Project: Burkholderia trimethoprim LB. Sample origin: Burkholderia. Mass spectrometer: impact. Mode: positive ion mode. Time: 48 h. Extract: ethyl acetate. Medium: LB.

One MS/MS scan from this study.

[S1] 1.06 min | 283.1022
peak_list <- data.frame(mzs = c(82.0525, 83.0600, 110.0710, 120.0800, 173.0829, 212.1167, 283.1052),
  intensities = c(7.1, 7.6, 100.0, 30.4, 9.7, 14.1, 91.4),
  ion = c(NA, "C4H7N2+", NA, "C8H10N+", NA, NA, "C14H16N2NaO3+ (precursor)"))
Annotation?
Likely cyclo(tyrosyl-prolyl), O=C1NC(Cc2ccc(O)cc2)C(=O)N2CCCC12 or a close isomer (C14H16N2O3, [M+Na]+). Another ion of the same compound would help confirm this. (p = 0.81)
